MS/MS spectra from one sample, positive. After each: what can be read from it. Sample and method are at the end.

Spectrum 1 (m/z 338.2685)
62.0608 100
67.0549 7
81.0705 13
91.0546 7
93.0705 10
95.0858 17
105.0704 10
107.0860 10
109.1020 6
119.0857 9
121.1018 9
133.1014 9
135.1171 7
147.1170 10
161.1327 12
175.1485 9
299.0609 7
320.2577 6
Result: A weak lead: NAE 18:3;O, C20H35NO3, [M+H]+. Confidence 0.80. RT 12.8 min.
Peak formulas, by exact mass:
62.0608 = C2H8NO+
67.0549 = C5H7+
81.0705 = C6H9+
91.0546 = C7H7+
93.0705 = C7H9+
95.0858 = C7H11+
105.0704 = C8H9+
107.0860 = C8H11+
109.1020 = C8H13+
119.0857 = C9H11+
121.1018 = C9H13+
133.1014 = C10H13+
135.1171 = C10H15+
147.1170 = C11H15+ (C9H21NO3 lost)
161.1327 = C12H17+ (C8H19NO3 lost)
175.1485 = C13H19+ (C7H17NO3 lost)

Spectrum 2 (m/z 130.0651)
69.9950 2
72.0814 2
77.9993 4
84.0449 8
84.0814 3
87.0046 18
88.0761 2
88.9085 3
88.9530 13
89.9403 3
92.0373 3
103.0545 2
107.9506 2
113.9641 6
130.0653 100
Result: Best ion formula, uncertain: C9H8N+. May be an in-source fragment. RT 12.9 min.

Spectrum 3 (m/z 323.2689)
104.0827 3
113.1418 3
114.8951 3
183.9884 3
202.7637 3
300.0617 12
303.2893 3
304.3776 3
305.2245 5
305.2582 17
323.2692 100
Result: Best ion formula, uncertain: C19H35N2O2+. RT 12.9 min.

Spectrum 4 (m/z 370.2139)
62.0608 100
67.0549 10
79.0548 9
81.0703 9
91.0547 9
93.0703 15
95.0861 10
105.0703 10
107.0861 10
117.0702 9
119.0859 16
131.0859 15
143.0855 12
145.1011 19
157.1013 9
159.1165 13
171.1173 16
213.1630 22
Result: By mass alone: 171.1173 C13H15+, 157.1013 C12H13+, 143.0855 C11H11+, 131.0859 C10H11+, 119.0859 C9H11+, 117.0702 C9H9+, 107.0861 C8H11+, 105.0703 C8H9+, 95.0861 C7H11+, 93.0703 C7H9+, 91.0547 C7H7+, 81.0703 C6H9+, 79.0548 C6H7+, 67.0549 C5H7+, 62.0608 C2H8NO+. RT 12.9 min.

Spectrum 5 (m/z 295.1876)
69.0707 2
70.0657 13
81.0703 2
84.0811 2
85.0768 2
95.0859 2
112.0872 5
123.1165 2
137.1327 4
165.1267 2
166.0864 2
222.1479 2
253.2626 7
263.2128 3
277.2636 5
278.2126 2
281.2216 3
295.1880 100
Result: By mass alone: 137.1327 C10H17+, 112.0872 C5H10N3+, 95.0859 C7H11+, 85.0768 C4H9N2+, 84.0811 C5H10N+, 81.0703 C6H9+, 70.0657 C4H8N+. Often a marker: 70.0657 (proline immonium); isomers are possible. RT 12.9 min.

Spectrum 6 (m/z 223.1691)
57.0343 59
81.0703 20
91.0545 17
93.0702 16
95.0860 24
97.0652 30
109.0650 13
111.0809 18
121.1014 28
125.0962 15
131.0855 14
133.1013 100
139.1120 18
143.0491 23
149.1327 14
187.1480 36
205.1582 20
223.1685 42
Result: Ion C14H23O2+, likely [M+H]+ of C14H22O2; structure open. Confidence 0.82. RT 12.9 min.
Peak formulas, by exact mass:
57.0343 = C3H5O+ (C11H18O lost)
81.0703 = C6H9+ (C8H14O2 lost)
91.0545 = C7H7+ (C7H16O2 lost)
93.0702 = C7H9+ (C7H14O2 lost)
95.0860 = C7H11+ (C7H12O2 lost)
97.0652 = C6H9O+ (C8H14O lost)
109.0650 = C7H9O+ (C7H14O lost)
111.0809 = C7H11O+ (C7H12O lost)
121.1014 = C9H13+ (C5H10O2 lost)
125.0962 = C8H13O+ (C6H10O lost)
133.1013 = C10H13+ (C4H10O2 lost)
139.1120 = C9H15O+ (C5H8O lost)
149.1327 = C11H17+ (C3H6O2 lost)
187.1480 = C14H19+ (2 H2O lost)
223.1685 = precursor

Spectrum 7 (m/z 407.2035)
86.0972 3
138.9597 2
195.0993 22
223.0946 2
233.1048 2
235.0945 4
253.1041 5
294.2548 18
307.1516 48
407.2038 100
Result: Best ion formula, uncertain: C20H32NaO7+. Confidence 0.51. RT 12.9 min.
Peak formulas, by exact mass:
195.0993 = C9H16NaO3+
235.0945 = C11H16NaO4+ (C9H16O3 lost)
307.1516 = C15H24NaO5+ (C5H8O2 lost)
407.2038 = precursor
Possible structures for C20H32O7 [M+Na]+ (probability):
12% mbas#3, CC=C(C)C(=O)OC1CC(O)C(OC(C)CCCCC=CC(=O)O)OC1C
88% none of these

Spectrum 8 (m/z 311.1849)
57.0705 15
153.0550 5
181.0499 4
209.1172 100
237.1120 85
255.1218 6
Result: Ion C17H27O5+, likely [M+H]+ of C17H26O5; structure open. Confidence 0.82. RT 13.0 min.
Peak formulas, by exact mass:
57.0705 = C4H9+
153.0550 = C8H9O3+ (C9H18O2 lost)
181.0499 = C9H9O4+ (C8H18O lost)
209.1172 = C12H17O3+ (C5H10O2 lost)
237.1120 = C13H17O4+ (C4H10O lost)

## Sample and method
Organism: Caenorhabditis elegans
Mass spectrometer: Q Exactive HF
Preparation in this study: Methanol extraction of lyophilized worm pellets or spent medium; Vanquish UHPLC, Hypersil GOLD C18, water-acetonitrile with 0.1% formic acid; Q Exactive HF, positive mode, MS2 acquisition.
This injection: genotype: wild type (N2); material: spent medium (exo-metabolome); method: MS2 acquisition: top5
Data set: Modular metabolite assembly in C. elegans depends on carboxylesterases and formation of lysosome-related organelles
